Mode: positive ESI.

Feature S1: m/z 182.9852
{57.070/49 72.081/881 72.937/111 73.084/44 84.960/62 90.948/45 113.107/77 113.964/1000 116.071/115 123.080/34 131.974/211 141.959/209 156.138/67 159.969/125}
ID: Likely iron adduct ion: FeC5H7N2O2+. Retention time: 3.1 min.

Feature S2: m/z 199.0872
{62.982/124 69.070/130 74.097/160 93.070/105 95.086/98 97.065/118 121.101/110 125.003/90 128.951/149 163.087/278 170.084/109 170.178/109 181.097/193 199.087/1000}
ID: C12H11N2O+; most likely C12H10N2O as [M+H]+. No structure assigned. Retention time: 3.1 min.

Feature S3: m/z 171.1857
{72.045/43 72.081/67 [C4H10N+ (loss of C6H13N)] 88.953/50 89.071/59 100.112/1000 [C6H14N+ (loss of C4H9N)] 101.116/61 109.101/46 113.107/60 [C6H13N2+ (loss of C4H10)] 126.055/160 127.039/110 128.143/49 [C8H18N+ (loss of C2H5N)] 138.055/67 142.147/220 171.186/70 [C10H23N2+ precursor]}
ID: C10H23N2+; most likely C10H22N2 as [M+H]+. No structure assigned. Retention time: 3.1 min.

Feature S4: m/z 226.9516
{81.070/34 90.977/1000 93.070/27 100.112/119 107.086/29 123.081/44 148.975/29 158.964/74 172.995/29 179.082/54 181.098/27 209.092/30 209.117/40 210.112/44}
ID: Likely salt cluster ion: C3HO4F3Na3+. Retention time: 3.2 min.

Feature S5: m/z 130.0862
{56.050/90 [C3H6N+ (loss of C3H6O2)] 67.055/147 [C5H7+ (loss of CH5NO2)] 74.097/173 [C4H12N+ (loss of C2O2)] 83.049/122 [C5H7O+ (loss of CH5NO)] 84.045/225 [C4H6NO+ (loss of C2H6O)] 84.081/632 [C5H10N+ (loss of CH2O2)] 86.060/106 [C4H8NO+ (loss of C2H4O)] 88.076/174 [C4H10NO+ (loss of C2H2O)] 88.953/460 95.049/177 [C6H7O+ (loss of H2O + NH3)] 102.091/145 [C5H12NO+ (loss of CO)] 112.076/320 [C6H10NO+ (loss of H2O)] 113.060/93 [C6H9O2+ (loss of NH3)] 130.086/1000 [C6H12NO2+ precursor]}
ID: C6H12NO2+; most likely C6H11NO2 as [M+H]+. No structure assigned. Retention time: 3.2 min.

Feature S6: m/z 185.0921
{72.081/509 [C4H10N+] 84.960/810 98.096/332 [C6H12N+ (loss of C2HNO3)] 107.060/229 [C6H7N2+ (loss of C2H6O3)] 114.956/232 116.071/334 [C5H10NO2+ (loss of C3H3NO)] 117.980/225 121.076/304 [C7H9N2+ (loss of CH2O2 + H2O)] 126.055/413 [C6H8NO2+ (loss of C2H5NO)] 137.071/276 [C7H9N2O+ (loss of CH4O2)] 141.139/420 149.071/1000 [C8H9N2O+ (loss of 2 H2O)] 167.082/911 [C8H11N2O2+ (loss of H2O)] 185.092/558 [C8H13N2O3+ precursor]}
ID: C8H13N2O3+; most likely C8H12N2O3 as [M+H]+. No structure assigned. Retention time: 3.2 min.
Possible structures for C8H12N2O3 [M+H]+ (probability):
- 4-pyrazin-2-ylbutane-1,2,3-triol, OCC(O)C(O)Cc1cnccn1, p=17%
- 3-[3-(hydroxymethyl)pyrazin-2-yl]propane-1,2-diol, OCc1nccnc1CC(O)CO, p=3%
- [5,6-bis(hydroxymethyl)-3-methylpyrazin-2-yl]methanol, Cc1nc(CO)c(CO)nc1CO, p=3%
- not listed, p=77%

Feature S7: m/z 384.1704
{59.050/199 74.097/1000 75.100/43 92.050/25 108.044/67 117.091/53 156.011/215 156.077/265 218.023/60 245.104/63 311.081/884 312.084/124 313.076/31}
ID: By mass alone: 156.077 C6H10N3O2+, 117.091 C6H13O2+, 108.044 C6H6NO+, 74.097 C4H12N+, 59.050 C3H7O+. Formula candidates: C16H26N5O4S+ (score 0.16, explains 83%). Retention time: 3.2 min.

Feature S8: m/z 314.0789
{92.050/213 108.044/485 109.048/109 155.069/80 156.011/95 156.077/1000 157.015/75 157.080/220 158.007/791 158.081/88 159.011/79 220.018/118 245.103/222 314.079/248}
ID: By mass alone: 156.077 C6H10N3O2+, 108.044 C6H6NO+, 92.050 C6H6N+. Retention time: 3.2 min.

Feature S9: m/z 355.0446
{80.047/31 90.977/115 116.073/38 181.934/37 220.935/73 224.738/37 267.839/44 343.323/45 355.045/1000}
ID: Tentative composition C13H16N4O2PS2+. Retention time: 3.2 min.

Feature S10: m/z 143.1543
{72.081/222 [C4H10N+ (loss of C4H9N)] 79.018/90 84.045/76 84.960/672 85.076/88 [C4H9N2+ (loss of C4H10)] 96.044/80 98.060/300 99.044/87 100.112/1000 [C6H14N+ (loss of C2H5N)] 102.970/101 114.115/844 125.023/86 126.055/145 143.154/163 [C8H19N2+ precursor]}
ID: C8H19N2+; most likely C8H18N2 as [M+H]+. No structure assigned. Retention time: 3.3 min.

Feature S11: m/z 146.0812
{55.055/134 [C4H7+ (loss of C2H5NO3)] 58.066/194 [C3H8N+ (loss of C3H4O3)] 81.034/141 [C5H5O+ (loss of CH7NO2)] 83.049/173 [C5H7O+ (loss of CH5NO2)] 86.060/104 [C4H8NO+ (loss of C2H4O2)] 99.044/362 [C5H7O2+ (loss of CH5NO)] 100.076/221 [C5H10NO+ (loss of CH2O2)] 100.112/1000 101.115/115 109.101/128 123.965/246 128.071/184 [C6H10NO2+ (loss of H2O)] 129.055/117 [C6H9O3+ (loss of NH3)] 146.081/414 [C6H12NO3+ precursor]}
ID: Ion formula C6H12NO3+; adduct and structure open. Retention time: 3.3 min.
Possible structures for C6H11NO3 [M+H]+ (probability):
- 5-oxo-norleucine, CC(=O)CCC(N)C(=O)O, p=9%
- 6-amino-2-oxohexanoic acid, NCCCCC(=O)C(=O)O, p=3%
- not listed, p=88%

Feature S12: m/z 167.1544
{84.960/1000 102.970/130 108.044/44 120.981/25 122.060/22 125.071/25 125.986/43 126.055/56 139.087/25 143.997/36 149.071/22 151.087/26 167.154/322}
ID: Tentative composition C10H19N2+. This spectrum alone may not be enough to confirm it. Some main peaks are unassigned, so the spectrum may be mixed. Retention time: 3.3 min.

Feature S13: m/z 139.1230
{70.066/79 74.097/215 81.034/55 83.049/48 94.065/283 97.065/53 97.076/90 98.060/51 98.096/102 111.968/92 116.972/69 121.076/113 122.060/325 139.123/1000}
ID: Tentative composition C8H15N2+. Retention time: 3.4 min.

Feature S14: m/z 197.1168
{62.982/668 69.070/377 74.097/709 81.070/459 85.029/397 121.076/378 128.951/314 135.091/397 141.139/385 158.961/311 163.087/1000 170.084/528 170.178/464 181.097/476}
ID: Tentative composition C11H17O3+. A better scan would help confirm this. Some main peaks are unassigned, so the spectrum may be mixed. Retention time: 3.4 min.

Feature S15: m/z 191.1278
{55.055/47 [C4H7+] 57.070/125 [C4H9+] 59.050/550 [C3H7O+] 73.029/1000 [C3H5O2+] 81.034/82 [C5H5O+] 84.045/51 96.044/106 98.060/51 105.963/68 108.044/75 122.060/97 128.019/131 133.065/65 173.071/44}
ID: C9H19O4+; most likely C9H18O4 as [M+H]+. No structure assigned. Retention time: 3.4 min.
Possible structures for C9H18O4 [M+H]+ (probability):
- 2-(2-butoxyethoxy)ethyl formate, CCCCOCCOCCOC=O, p=13%
- not listed, p=87%

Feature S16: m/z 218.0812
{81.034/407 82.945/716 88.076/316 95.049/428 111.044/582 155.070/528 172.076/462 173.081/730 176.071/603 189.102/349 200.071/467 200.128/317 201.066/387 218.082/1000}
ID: Tentative composition C12H12NO3+. A better scan would help confirm this. Retention time: 3.4 min.

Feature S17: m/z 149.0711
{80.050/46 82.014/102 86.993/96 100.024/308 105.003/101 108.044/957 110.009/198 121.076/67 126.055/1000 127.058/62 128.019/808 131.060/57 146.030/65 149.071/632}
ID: Ion formula C8H9N2O+; adduct and structure open. Some main peaks are unassigned, so the spectrum may be mixed. Retention time: 3.5 min.

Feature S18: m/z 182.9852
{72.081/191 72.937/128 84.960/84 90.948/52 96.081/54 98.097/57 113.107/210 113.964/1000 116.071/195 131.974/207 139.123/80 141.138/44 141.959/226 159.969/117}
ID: Reads as inorganic or metal-containing ion. Retention time: 3.5 min.

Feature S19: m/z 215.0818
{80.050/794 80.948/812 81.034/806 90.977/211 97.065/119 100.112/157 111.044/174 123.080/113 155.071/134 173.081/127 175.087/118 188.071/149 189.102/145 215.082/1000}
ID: Ion formula C12H11N2O2+; adduct and structure open. A better scan would help confirm this. Retention time: 3.5 min.

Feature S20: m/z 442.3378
{57.034/84 [C3H5O+] 59.050/1000 [C3H7O+] 115.075/34 117.091/317 [C6H13O2+] 175.133/118 [C9H19O3+] 233.175/35 425.311/43 [C21H45O8+ (loss of NH3)]}
ID: [M+NH4]+ of C21H44O8, probably PPG (7), CC(O)COC(C)COC(C)COC(C)COC(C)COC(C)COC(C)CO. Class: Organooxygen compounds. Retention time: 3.5 min.
Possible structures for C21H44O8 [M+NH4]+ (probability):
- PPG (7), CC(O)COC(C)COC(C)COC(C)COC(C)COC(C)COC(C)CO, p=85%
- CC(O)COCC(C)OCC(C)OCC(C)OCC(C)OCC(C)OCC(C)O, p=3%
- not listed, p=12%

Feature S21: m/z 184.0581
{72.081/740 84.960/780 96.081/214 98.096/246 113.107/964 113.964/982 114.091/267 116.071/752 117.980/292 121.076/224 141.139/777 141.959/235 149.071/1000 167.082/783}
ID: Tentative composition C6H11NNaO4+. Some main peaks are unassigned, so the spectrum may be mixed. Retention time: 3.5 min.

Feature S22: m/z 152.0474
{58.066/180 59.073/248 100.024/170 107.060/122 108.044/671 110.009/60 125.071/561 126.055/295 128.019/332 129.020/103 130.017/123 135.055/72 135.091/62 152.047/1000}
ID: Tentative composition C6H11KNO+. This ion alone may not settle the call. Some main peaks are unassigned, so the spectrum may be mixed. Retention time: 3.5 min.

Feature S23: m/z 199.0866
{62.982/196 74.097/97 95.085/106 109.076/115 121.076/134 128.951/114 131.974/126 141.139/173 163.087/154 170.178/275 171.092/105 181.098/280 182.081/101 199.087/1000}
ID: Tentative composition C12H11N2O+. Retention time: 3.5 min.

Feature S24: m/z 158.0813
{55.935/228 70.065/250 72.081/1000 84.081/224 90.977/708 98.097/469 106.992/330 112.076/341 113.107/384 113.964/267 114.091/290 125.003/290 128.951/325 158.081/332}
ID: C7H12NO3+; most likely C7H11NO3 as [M+H]+. No structure assigned. Retention time: 3.6 min.

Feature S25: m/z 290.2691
{57.893/26 59.961/24 87.940/27 88.076/81 [C4H10NO+] 90.977/39 102.091/55 [C5H12NO+] 115.039/32 121.109/28 129.055/291 180.166/33 211.170/36 228.232/381 [C14H30NO+ (loss of C2H6O2)] 229.236/60 290.269/1000 [C16H36NO3+ precursor]}
ID: [M+H]+ of C16H35NO3; a weak lead is 2-[decyl-[2-(2-hydroxyethoxy)ethyl]amino]ethanol, CCCCCCCCCCN(CCO)CCOCCO or something close to it. Retention time: 3.6 min.
Possible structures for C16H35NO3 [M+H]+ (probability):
- 2-[decyl-[2-(2-hydroxyethoxy)ethyl]amino]ethanol, CCCCCCCCCCN(CCO)CCOCCO, p=63%
- not listed, p=37%

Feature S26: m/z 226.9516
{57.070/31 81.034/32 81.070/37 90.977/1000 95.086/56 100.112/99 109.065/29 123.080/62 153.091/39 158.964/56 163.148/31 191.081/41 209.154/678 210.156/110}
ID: Likely salt cluster ion: C3HO4F3Na3+. Retention time: 3.6 min.

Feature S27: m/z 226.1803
{55.055/91 [C4H7+] 81.070/195 [C6H9+] 83.086/210 [C6H11+] 90.977/1000 95.086/174 [C7H11+] 97.101/126 [C7H13+] 107.086/148 [C8H11+] 121.101/142 [C9H13+] 158.964/115 163.148/215 [C12H19+ (loss of CH5NO2)] 180.175/444 [C12H22N+ (loss of CH2O2)] 208.170/130 [C13H22NO+ (loss of H2O)] 209.154/337 [C13H21O2+ (loss of NH3)] 226.180/560 [C13H24NO2+ precursor]}
ID: Tentative composition C13H24NO2+. Retention time: 3.6 min.

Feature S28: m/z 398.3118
{57.034/84 [C3H5O+] 59.050/1000 [C3H7O+] 73.065/116 [C4H9O+] 74.097/40 91.892/31 97.920/28 101.096/27 111.044/29 115.076/30 117.091/267 [C6H13O2+] 118.095/27 175.133/41 [C9H19O3+] 186.221/25 247.169/36}
ID: [M+NH4]+ of C19H40O7; a weak lead is COC(C)COC(C)COC(C)COC(C)COC(C)COC(C)CO or something close to it. Class: Organooxygen compounds. Retention time: 3.7 min.
Possible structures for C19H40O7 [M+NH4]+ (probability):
- COC(C)COC(C)COC(C)COC(C)COC(C)COC(C)CO, p=6%
- COCC(C)OCC(C)OCC(C)OCC(C)OCC(C)OCC(C)O, p=4%
- not listed, p=90%

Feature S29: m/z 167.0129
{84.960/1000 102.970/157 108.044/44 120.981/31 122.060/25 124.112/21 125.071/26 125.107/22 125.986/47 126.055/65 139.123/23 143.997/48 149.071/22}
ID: Likely calcium adduct ion: CaC5H7N2O2+. Retention time: 3.7 min.

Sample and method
Acquired on: Q Exactive
Method: solvent blank
Run type: blank
Keywords: Human milk, Breastmilk
